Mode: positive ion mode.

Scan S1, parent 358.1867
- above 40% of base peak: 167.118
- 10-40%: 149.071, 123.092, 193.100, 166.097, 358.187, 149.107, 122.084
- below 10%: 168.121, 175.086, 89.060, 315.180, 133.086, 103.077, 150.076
C18H24N5O3+; most likely C18H23N5O3 as [M+H]+. No structure assigned. Estimated probability 0.87. RT = 2.1 min.
Assigned peaks: 122.084 C7H10N2+• | 123.092 C7H11N2+ | 149.071 C8H9N2O+ | 149.107 C9H13N2+ | 166.097 C8H12N3O+ (C10H12N2O2 lost) | 167.118 C9H15N2O+ (C9H9N3O2 lost) | 175.086 C10H11N2O+ (C8H13N3O2 lost) | 315.180 C17H23N4O2+ (HNCO lost) | 358.187 C18H24N5O3+ (precursor)

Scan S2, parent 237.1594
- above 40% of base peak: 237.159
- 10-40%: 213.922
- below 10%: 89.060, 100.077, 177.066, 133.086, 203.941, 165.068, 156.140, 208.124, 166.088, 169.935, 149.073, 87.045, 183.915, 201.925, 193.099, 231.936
Tentative composition C13H21N2O2+. A better scan would help confirm this. RT = 2.2 min

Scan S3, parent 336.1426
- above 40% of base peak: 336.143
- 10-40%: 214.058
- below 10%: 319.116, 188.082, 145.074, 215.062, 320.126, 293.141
C16H19N5NaO2+; most likely C16H19N5O2 as [M+Na]+. No structure assigned. Estimated probability 0.88. RT = 2.2 min.
Assigned peaks: 145.074 C7H10N2Na+ (C9H9N3O2 lost) | 188.082 C10H10N3O+ (C6H9N2NaO lost) | 214.058 C9H9N3NaO2+ (C7H10N2 lost) | 319.116 C16H16N4NaO2+ (NH3 lost) | 336.143 C16H19N5NaO2+ (precursor)

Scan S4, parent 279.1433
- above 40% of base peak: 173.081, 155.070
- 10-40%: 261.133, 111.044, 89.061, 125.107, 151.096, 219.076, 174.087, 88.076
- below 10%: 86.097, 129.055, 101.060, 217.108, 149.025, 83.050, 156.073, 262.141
Tentatively O=C(CCCCC(=O)OCCOCCO)OCCO or a related isomer (C12H22O7, [M+H]+). Likely class: Fatty Acyls. Estimated probability 0.52. RT = 2.2 min.
Candidates for C12H22O7 [M+H]+, with the chance of each: O=C(CCCCC(=O)OCCOCCO)OCCO, p=27% | 6-[2-[2-(2-hydroxyethoxy)ethoxy]ethoxy]-6-oxohexanoic acid, O=C(O)CCCCC(=O)OCCOCCOCCO, p=3% | none of these, p=70%
Assigned peaks: 83.050 C5H7O+ (C7H16O6 lost) | 101.060 C5H9O2+ (C7H14O5 lost) | 111.044 C6H7O2+ (C6H16O5 lost) | 129.055 C6H9O3+ (C6H14O4 lost) | 151.096 C6H15O4+ (C6H8O3 lost) | 217.108 C10H17O5+ (C2H6O2 lost) | 261.133 C12H21O6+ (H2O lost)

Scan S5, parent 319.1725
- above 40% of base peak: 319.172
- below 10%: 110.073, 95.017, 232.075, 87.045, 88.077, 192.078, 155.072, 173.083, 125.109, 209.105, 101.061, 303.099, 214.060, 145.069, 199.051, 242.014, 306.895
Tentative composition C13H28NaO7+. Another ion of the same compound would help confirm this. RT = 2.2 min

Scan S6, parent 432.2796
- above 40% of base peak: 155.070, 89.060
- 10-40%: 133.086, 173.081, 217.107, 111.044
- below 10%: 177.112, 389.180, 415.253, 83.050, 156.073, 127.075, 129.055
[M+NH4]+ of C18H38O10; best candidate, uncertain: Nonaethylene glycol, OCCOCCOCCOCCOCCOCCOCCOCCOCCO. Likely class: Organooxygen compounds. Estimated probability 0.59. RT = 2.2 min.
Candidates for C18H38O10 [M+NH4]+, with the chance of each: Nonaethylene glycol, OCCOCCOCCOCCOCCOCCOCCOCCOCCO, p=59% | none of these, p=41%
Assigned peaks: 83.050 C5H7O+ | 89.060 C4H9O2+ | 111.044 C6H7O2+ | 127.075 C7H11O2+ | 129.055 C6H9O3+ | 177.112 C8H17O4+ | 217.107 C10H17O5+ | 415.253 C18H39O10+ (NH3 lost)

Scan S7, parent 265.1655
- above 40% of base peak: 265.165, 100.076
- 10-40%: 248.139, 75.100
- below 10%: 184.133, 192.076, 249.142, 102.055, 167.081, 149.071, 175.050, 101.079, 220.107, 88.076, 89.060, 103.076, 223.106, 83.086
C13H21N4O2+; most likely C13H20N4O2 as [M+H]+. No structure assigned. Likely class: Benzene and substituted derivatives. Estimated probability 0.73. RT = 2.2 min.
Assigned peaks: 88.076 C4H10NO+ (C9H11N3O lost) | 100.076 C5H10NO+ (C8H11N3O lost) | 102.055 C4H8NO2+ (C9H13N3 lost) | 103.076 C5H11O2+ (C8H10N4 lost) | 149.071 C8H9N2O+ (C5H12N2O lost) | 167.081 C8H11N2O2+ (C5H10N2 lost) | 184.133 C10H18NO2+ (C3H3N3 lost) | 192.076 C9H10N3O2+ (C4H11N lost) | 220.107 C11H14N3O2+ (C2H7N lost) | 248.139 C13H18N3O2+ (NH3 lost) | 265.165 C13H21N4O2+ (precursor)

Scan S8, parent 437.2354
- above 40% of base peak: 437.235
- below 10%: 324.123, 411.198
Composition C18H38NaO10+; not identified further. Another ion of the same compound would help confirm this. RT = 2.3 min

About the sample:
Sample origin: Homo sapiens
Acquired on: Q Exactive
Preparation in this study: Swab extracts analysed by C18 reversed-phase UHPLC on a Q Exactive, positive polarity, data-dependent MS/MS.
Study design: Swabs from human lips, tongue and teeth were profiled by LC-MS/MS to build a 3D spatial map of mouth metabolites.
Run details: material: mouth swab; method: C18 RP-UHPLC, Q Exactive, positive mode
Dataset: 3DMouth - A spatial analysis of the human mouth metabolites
